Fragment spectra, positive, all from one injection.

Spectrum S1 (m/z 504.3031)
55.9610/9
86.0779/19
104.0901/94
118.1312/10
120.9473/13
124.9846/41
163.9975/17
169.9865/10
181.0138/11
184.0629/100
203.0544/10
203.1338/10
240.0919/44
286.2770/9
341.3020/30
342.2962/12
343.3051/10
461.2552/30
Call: Ion formula probably C23H48NNaO7P+. This scan alone may not settle the call. Eluted at 7.2 min.

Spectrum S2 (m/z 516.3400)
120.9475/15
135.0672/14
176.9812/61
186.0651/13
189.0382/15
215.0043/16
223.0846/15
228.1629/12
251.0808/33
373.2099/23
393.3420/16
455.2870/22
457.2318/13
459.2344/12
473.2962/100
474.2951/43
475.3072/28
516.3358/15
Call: Ion formula probably C25H52NNaO6P+. This scan alone may not settle the call. Eluted at 8.3 min.

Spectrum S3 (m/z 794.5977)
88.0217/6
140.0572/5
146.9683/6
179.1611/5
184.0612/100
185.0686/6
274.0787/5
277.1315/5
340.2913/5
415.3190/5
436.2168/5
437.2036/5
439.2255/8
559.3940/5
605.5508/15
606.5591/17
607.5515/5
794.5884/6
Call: Ion formula probably C44H86NNaO7P+. This ion alone may not settle the call. Estimated probability 0.51. Eluted at 8.0 min.
Annotated peaks: m/z 184.0612 C8H10NO4+

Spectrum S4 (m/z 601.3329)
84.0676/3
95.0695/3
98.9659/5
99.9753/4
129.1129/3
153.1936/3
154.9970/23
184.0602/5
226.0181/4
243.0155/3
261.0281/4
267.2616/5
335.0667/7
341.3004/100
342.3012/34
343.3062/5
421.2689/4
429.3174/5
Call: Ion formula probably C27H54O12P+. This scan alone may not settle the call. Eluted at 7.2 min.

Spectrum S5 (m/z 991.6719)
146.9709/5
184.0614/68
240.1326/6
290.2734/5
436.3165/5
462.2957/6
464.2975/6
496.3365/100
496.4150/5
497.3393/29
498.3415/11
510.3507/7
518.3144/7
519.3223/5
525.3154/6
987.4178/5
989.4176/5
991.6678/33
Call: Ion formula probably C48H101N2O14P2+. This ion alone may not settle the call. Estimated probability 0.57. Eluted at 6.7 min.
Annotated peaks: m/z 184.0614 C8H10NO4+; m/z 436.3165 C22H47NO5P+; m/z 462.2957 C23H45NO6P+; m/z 991.6678 C48H101N2O14P2+ (precursor)

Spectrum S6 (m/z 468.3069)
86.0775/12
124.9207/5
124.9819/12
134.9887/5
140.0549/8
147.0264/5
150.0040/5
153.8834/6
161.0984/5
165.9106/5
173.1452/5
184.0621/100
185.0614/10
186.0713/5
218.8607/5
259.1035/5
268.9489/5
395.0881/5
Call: Ion formula probably C22H47NO7P+. This scan alone may not settle the call. Eluted at 6.0 min.

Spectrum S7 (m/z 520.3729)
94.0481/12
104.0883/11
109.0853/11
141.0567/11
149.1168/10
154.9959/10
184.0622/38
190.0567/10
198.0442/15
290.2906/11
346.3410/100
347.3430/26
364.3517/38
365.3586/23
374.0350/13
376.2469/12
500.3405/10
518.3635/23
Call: No formula scored well. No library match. Eluted at 7.8 min.

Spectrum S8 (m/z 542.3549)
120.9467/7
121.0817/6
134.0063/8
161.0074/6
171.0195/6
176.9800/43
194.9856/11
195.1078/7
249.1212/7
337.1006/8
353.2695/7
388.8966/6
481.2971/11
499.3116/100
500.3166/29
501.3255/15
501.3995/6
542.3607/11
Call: Ion formula probably C27H54NNaO6P+. This scan alone may not settle the call. Eluted at 8.4 min.

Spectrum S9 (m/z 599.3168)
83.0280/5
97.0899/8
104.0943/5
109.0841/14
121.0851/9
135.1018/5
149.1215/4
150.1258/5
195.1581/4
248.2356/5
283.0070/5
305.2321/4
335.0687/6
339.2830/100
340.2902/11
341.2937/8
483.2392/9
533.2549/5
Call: Likely the lipid LPI 18:1 (C27H51O12P, [M+H]+). This scan alone may not settle the call. Estimated probability 0.70. Eluted at 6.6 min.
Annotated peaks: m/z 121.0851 C5H13O3+; m/z 135.1018 C6H15O3+; m/z 305.2321 C16H33O5+

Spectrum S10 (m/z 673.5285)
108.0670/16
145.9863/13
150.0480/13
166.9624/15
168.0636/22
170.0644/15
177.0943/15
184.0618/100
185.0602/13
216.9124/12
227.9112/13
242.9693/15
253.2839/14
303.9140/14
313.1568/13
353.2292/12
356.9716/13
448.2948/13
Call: Ion formula probably C37H74N2O6P+. This scan alone may not settle the call. Eluted at 9.3 min.

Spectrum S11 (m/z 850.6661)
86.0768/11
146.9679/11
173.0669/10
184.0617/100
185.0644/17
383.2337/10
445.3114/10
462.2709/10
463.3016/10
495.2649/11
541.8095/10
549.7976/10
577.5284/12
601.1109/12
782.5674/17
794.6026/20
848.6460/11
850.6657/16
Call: Ion formula probably C50H93NO7P+. This scan alone may not settle the call. Estimated probability 0.70. Eluted at 8.9 min.
Annotated peaks: m/z 184.0617 C8H10NO4+; m/z 383.2337 C21H36O4P+; m/z 445.3114 C31H41O2+; m/z 577.5284 C34H74O4P+; m/z 794.6026 C46H85NO7P+; m/z 850.6657 C50H93NO7P+ (precursor)

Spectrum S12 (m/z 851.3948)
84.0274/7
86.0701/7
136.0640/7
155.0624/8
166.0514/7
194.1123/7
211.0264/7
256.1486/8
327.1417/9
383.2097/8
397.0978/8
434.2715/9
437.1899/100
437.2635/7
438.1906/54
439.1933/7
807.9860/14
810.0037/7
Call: Ion formula probably C48H60NaO12+. This scan alone may not settle the call. Estimated probability 0.73. Eluted at 6.1 min.
Annotated peaks: m/z 437.2635 C26H38NaO4+; m/z 438.1906 C22H30O9+•

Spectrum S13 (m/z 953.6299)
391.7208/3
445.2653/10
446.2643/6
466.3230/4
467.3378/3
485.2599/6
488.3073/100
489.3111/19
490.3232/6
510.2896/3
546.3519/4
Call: Ion formula probably C46H96N2NaO12P2+. Estimated probability 0.68. Eluted at 7.6 min.

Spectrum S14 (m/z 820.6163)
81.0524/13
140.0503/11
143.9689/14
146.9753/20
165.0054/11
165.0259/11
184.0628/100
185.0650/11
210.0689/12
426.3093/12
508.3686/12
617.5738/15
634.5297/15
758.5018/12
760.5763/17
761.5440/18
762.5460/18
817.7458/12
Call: Ion formula probably C48H87NO7P+. This scan alone may not settle the call. Eluted at 8.7 min.

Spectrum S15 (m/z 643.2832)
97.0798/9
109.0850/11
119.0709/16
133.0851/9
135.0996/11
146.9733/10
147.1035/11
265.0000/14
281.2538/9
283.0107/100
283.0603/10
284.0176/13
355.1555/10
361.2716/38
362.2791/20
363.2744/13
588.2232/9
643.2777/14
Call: Ion formula probably C29H49NaO12P+. This scan alone may not settle the call. Eluted at 6.3 min.

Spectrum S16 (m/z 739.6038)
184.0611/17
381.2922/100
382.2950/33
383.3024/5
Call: The ion is C42H84NaO8+. This scan alone may not settle the call. Some main peaks are unassigned, so the spectrum may be mixed. Eluted at 9.1 min.

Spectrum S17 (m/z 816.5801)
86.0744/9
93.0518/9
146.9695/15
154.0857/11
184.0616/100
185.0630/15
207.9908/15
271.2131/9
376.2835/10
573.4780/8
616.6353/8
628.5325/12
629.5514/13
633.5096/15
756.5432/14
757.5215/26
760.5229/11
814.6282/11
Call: A weak lead: PC O-38:5, C46H84NO7P, [M+Na]+. This ion alone may not settle the call. Estimated probability 0.59. Eluted at 9.4 min.
Annotated peaks: m/z 154.0857 C8H12NO2+; m/z 184.0616 C8H10NO4+; m/z 628.5325 C40H70NO4+; m/z 756.5432 C44H78NaO6P+•; m/z 760.5229 C42H76NNaO7P+

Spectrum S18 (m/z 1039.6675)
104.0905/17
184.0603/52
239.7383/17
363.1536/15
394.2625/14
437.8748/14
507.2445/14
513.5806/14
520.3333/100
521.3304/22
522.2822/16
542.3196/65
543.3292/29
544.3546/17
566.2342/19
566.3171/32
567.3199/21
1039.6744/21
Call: Ion formula probably C52H101N2O14P2+. This scan alone may not settle the call. Some main peaks are unassigned, so the spectrum may be mixed. Eluted at 6.5 min.

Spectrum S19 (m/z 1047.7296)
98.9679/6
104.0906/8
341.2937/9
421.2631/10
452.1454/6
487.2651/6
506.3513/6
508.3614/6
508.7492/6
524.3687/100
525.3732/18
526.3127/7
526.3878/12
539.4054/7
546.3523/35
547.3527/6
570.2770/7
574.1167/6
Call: The ion is C52H109N2O14P2+. This ion alone may not settle the call. Some main peaks are unassigned, so the spectrum may be mixed. Eluted at 7.5 min.

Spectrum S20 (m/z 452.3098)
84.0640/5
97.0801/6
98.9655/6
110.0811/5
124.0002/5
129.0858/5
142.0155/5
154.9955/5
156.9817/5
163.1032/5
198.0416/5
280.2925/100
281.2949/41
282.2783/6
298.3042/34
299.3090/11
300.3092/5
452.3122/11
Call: Ion formula probably C22H47NO6P+. This scan alone may not settle the call. Eluted at 7.1 min.

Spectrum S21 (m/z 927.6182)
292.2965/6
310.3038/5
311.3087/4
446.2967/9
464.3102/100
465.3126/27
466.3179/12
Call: Ion formula probably C46H93N2O12P2+. This ion alone may not settle the call. Estimated probability 0.84. Eluted at 7.0 min.

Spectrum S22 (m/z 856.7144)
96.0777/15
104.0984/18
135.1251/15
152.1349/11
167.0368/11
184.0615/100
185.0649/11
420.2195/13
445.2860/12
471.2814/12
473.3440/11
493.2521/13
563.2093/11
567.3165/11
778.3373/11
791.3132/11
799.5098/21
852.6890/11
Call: Ion formula probably C50H99NO7P+. This scan alone may not settle the call. Eluted at 8.8 min.

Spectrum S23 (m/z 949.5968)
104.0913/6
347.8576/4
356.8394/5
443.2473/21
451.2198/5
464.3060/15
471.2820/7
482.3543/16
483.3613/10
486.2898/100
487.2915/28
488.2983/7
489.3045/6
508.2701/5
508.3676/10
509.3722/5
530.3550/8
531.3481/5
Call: Ion formula probably C46H92N2NaO12P2+. This ion alone may not settle the call. Estimated probability 0.67. Eluted at 7.1 min.

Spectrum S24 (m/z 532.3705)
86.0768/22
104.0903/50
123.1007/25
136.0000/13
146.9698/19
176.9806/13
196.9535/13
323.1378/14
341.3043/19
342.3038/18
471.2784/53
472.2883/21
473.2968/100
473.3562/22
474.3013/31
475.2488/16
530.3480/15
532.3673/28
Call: Ion formula probably C26H56NNaO6P+. This scan alone may not settle the call. Eluted at 7.7 min.

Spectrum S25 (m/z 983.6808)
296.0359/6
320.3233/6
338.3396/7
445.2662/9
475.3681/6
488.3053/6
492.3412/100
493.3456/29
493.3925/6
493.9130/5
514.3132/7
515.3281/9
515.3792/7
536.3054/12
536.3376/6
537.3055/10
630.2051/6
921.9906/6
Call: Ion formula probably C50H101N2O12P2+. This ion alone may not settle the call. Estimated probability 0.65. Eluted at 7.7 min.
Annotated peaks: m/z 338.3396 C22H44NO+

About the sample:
Source: Homo sapiens
Acquired on: maXis
Run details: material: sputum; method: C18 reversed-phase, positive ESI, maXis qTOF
Title: Cross Sectional CF Sputum Samples
Tags: cystic fibrosis, sputum
MassIVE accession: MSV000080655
